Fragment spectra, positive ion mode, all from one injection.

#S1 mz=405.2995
81.0705 (23), 95.0863 (47, C7H11+), 133.1013 (20), 135.0798 (25), 151.0755 (999, C9H11O2+), 152.0803 (39), 177.0909 (64, C11H13O2+), 189.1290 (26), 191.1065 (150, C12H15O2+), 200.7885 (23), 205.1225 (83, C13H17O2+), 309.2333 (25), 387.2875 (75), 405.2947 (115)
ID: Likely 11'-Carboxy-gamma-chromanol, Cc1c(O)cc2c(c1C)OC(C)(CCCC(C)CCCC(C)CCC(=O)O)CC2 or a close isomer (C25H40O4, [M+H]+). Confidence 0.71. Retention 6.1 min.
Possible structures for C25H40O4 [M+H]+ (probability): 0.71 11'-Carboxy-gamma-chromanol, Cc1c(O)cc2c(c1C)OC(C)(CCCC(C)CCCC(C)CCC(=O)O)CC2; 0.29 other

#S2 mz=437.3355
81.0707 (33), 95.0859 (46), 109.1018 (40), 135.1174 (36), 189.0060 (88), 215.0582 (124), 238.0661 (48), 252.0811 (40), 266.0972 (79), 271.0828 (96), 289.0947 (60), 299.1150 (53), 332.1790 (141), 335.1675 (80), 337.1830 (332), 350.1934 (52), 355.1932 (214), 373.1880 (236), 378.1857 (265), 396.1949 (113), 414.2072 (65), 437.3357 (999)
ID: By mass alone: 135.1174 C10H15+, 109.1018 C8H13+, 95.0859 C7H11+, 81.0707 C6H9+. Retention 5.7 min.

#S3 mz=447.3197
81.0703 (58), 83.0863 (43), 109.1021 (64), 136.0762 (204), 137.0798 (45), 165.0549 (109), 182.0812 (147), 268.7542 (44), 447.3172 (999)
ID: By mass alone: 136.0762 C8H10NO+, 109.1021 C8H13+, 83.0863 C6H11+, 81.0703 C6H9+. Possible markers: 136.0762 (tyrosine immonium). Retention 6.1 min.

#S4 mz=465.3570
57.0708 (236, C4H9+), 67.0550 (214, C5H7+), 69.0708 (239, C5H9+), 81.0706 (765, C6H9+), 83.0863 (188, C6H11+), 85.1018 (300, C6H13+), 93.0703 (281, C7H9+), 95.0861 (280, C7H11+), 97.1018 (187, C7H13+), 107.0860 (171, C8H11+), 109.0653 (501, C7H9O+), 109.1017 (223, C8H13+), 113.0966 (394, C7H13O+), 127.0757 (262, C7H11O2+), 133.1016 (225, C10H13+), 137.0600 (999, C8H9O2+), 195.1745 (243, C13H23O+), 223.1700 (221, C14H23O2+), 233.1890 (256), 299.2365 (189), 317.2474 (250), 465.3537 (322, precursor)
ID: Ion formula probably C28H49O5+. This spectrum alone may not be enough to confirm it. Confidence 0.57. Retention 5.8 min.

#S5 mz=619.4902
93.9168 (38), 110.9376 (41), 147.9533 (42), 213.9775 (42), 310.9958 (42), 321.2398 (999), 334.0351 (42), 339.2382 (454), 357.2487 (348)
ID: Ion formula probably C36H68NaO6+. This ion alone may not settle the call. Retention 5.9 min.

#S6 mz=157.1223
55.0551 (342, C4H7+), 57.0707 (87, C4H9+), 67.0550 (109, C5H7+ loss of C4H10O2), 69.0342 (34), 69.0706 (999, C5H9+ loss of C4H8O2), 73.0656 (35), 74.9383 (169), 79.0549 (125, C6H7+ loss of C3H10O2), 81.0706 (503, C6H9+ loss of C3H8O2), 83.0498 (119, C5H7O+ loss of C4H10O), 83.0861 (44, C6H11+ loss of C3H6O2), 92.9486 (54), 93.0705 (375, C7H9+ loss of C2H8O2), 95.0861 (308, C7H11+ loss of C2H6O2), 97.0654 (257, C6H9O+ loss of C3H8O), 97.1017 (565, C7H13+ loss of C2H4O2), 101.0602 (38), 111.1172 (165, C8H15+ loss of CH2O2), 115.9645 (502), 121.1015 (481, C9H13+ loss of 2 H2O), 133.9749 (156), 139.1119 (588, C9H15O+ loss of H2O)
ID: [M+H]+ of C9H16O2; a weak lead is Delta-nonalactone, CCCCC1CCCC(=O)O1 or something close to it. Confidence 0.50. Retention 5.8 min.
Possible structures for C9H16O2 [M+H]+ (probability): 0.28 Delta-nonalactone, CCCCC1CCCC(=O)O1; 0.14 -Nonanolactone, CCCCCC1CCC(=O)O1; 0.05 3-Methyl-4-octanolide, CCCCC1OC(=O)CC1C; 0.03 4-Hydroxynonenal, CCCCCC(O)C=CC=O; 0.50 other

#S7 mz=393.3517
81.0706 (131, C6H9+), 95.0861 (307, C7H11+), 107.0858 (130, C8H11+), 109.1017 (272, C8H13+), 119.0860 (93, C9H11+), 121.1017 (144, C9H13+), 123.1170 (89, C9H15+), 133.1015 (166, C10H13+), 135.1170 (163, C10H15+), 145.1013 (86, C11H13+), 149.1326 (110, C11H17+), 161.1327 (96, C12H17+), 163.1481 (185, C12H19+), 177.1638 (188, C13H21+), 187.1484 (102, C14H19+), 189.1640 (114, C14H21+), 201.1642 (103, C15H21+), 203.1794 (194, C15H23+), 229.1950 (99, C17H25+), 279.2329 (92), 297.2580 (112, C22H33+ loss of C7H12), 393.3514 (999, precursor)
ID: Ion formula probably C29H45+. Confidence 0.86. Retention 6.6 min.

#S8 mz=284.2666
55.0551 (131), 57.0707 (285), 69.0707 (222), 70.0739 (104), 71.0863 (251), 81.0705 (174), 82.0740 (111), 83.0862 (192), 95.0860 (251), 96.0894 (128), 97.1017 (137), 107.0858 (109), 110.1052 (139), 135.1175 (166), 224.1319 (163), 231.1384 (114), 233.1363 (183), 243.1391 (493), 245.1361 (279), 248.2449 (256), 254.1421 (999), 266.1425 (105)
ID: By mass alone: 83.0862 C6H11+, 81.0705 C6H9+, 71.0863 C5H11+. Retention 6.0 min.

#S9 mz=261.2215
67.0551 (106, C5H7+), 79.0549 (115, C6H7+), 81.0706 (202, C6H9+), 93.0705 (176, C7H9+), 95.0861 (171, C7H11+), 107.0860 (148, C8H11+), 109.1016 (102, C8H13+), 119.0860 (95, C9H11+), 121.1017 (222, C9H13+), 131.0858 (140, C10H11+), 133.1013 (130, C10H13+), 135.1170 (246, C10H15+), 145.1013 (151, C11H13+), 147.1170 (137, C11H15+), 149.1326 (157, C11H17+), 159.1172 (138, C12H15+), 161.1326 (153, C12H17+), 163.1483 (146, C12H19+ loss of C6H10O), 173.1327 (148, C13H17+ loss of C5H12O), 187.1485 (122, C14H19+ loss of C4H10O), 243.2110 (653, C18H27+ loss of H2O), 261.2215 (999, precursor)
ID: A weak lead: FA 18:3, C18H30O2, [M+H-H2O]+. Confidence 0.54. Retention 6.2 min.

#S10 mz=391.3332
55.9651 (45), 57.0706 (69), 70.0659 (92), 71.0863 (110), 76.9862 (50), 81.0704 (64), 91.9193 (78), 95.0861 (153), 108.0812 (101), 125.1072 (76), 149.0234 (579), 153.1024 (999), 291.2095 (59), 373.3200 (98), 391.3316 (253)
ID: Ion formula probably C27H44Na+. This ion alone may not settle the call. Much of the strong signal is not assigned to this ion. Retention 6.0 min.

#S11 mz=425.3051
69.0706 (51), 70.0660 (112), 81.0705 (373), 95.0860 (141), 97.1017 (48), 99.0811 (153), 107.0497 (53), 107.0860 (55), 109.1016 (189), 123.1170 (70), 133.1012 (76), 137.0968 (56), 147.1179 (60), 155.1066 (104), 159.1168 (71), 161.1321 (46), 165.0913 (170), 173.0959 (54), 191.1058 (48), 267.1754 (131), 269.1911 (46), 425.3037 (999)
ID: By mass alone: 159.1168 C12H15+, 147.1179 C11H15+, 137.0968 C9H13O+, 133.1012 C10H13+, 123.1170 C9H15+, 109.1016 C8H13+, 107.0860 C8H11+, 107.0497 C7H7O+, 99.0811 C6H11O+, 97.1017 C7H13+, 95.0860 C7H11+, 81.0705 C6H9+, 70.0660 C4H8N+, 69.0706 C5H9+. Possible markers: 70.0660 (proline immonium). Retention 6.4 min.

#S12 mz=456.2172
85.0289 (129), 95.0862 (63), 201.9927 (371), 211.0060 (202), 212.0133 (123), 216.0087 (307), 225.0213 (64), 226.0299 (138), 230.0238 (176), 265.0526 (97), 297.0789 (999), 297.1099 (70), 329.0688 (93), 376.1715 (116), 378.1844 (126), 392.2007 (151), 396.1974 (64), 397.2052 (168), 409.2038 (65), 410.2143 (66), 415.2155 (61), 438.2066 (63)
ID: By mass alone: 95.0862 C7H11+, 85.0289 C4H5O2+. Formula candidates: C21H34N3O6S+ 0.26. Retention 6.5 min.

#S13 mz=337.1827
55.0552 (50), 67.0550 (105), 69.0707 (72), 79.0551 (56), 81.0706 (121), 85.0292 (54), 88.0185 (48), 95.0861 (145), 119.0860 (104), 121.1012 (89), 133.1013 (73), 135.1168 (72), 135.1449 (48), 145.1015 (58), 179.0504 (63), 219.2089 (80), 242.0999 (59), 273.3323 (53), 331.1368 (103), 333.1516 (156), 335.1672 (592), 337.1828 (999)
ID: By mass alone: 145.1015 C11H13+, 135.1168 C10H15+, 133.1013 C10H13+, 121.1012 C9H13+, 119.0860 C9H11+, 95.0861 C7H11+, 85.0292 C4H5O2+, 81.0706 C6H9+, 69.0707 C5H9+, 67.0550 C5H7+. Retention 5.8 min.

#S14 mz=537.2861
135.1173 (35, C10H15+), 436.2591 (45), 437.2693 (107), 481.6704 (42), 501.3958 (40), 509.2911 (291, C32H37N4O2+ loss of CO), 522.2598 (49), 537.2860 (999, precursor)
ID: Ion formula probably C33H37N4O3+. Confidence 0.72. Retention 6.4 min.
Possible structures for C33H36N4O3 [M+H]+ (probability): 0.13 C=Cc1c(C)c2[nH]c1=CC1=NC(=Cc3[nH]c4c(c3C)C(=O)OC(=O)C4C3N=C(C=2)C(C)C3CCC)C(CC)=C1C; 0.10 C=Cc1c(C)c2cc3nc(c(C)c4nc(cc5[nH]c(cc1[nH]2)c(C)c5CC)C(C)=C4)C(CCC(=O)OC=O)C3C; 0.04 C=Cc1c2[nH]c(c1C)C=C1NC(=C3CC(=O)OC(=O)c4c3[nH]c(c4C)C=c3[nH]c(c(C)c3CC)=C2)C(CC)C1C; 0.73 other

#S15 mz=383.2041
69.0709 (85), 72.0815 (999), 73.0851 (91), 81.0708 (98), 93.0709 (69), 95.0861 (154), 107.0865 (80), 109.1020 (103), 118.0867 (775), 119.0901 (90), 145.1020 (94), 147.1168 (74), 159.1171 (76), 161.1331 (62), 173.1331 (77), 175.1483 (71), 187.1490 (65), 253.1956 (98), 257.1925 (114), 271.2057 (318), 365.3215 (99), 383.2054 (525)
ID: By mass alone: 173.1331 C13H17+, 161.1331 C12H17+, 159.1171 C12H15+, 147.1168 C11H15+, 145.1020 C11H13+, 118.0867 C5H12NO2+, 109.1020 C8H13+, 107.0865 C8H11+, 95.0861 C7H11+, 72.0815 C4H10N+. Retention 5.7 min.

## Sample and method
Species: Homo sapiens
Instrument: Q Exactive
Run details: method: C18 reverse phase, ESI positive, Q Exactive; extract: methanol-water (1:1); time: visit T1; material: feces; treatment: anti-inflammatory diet; clinical group: rheumatoid arthritis
Study: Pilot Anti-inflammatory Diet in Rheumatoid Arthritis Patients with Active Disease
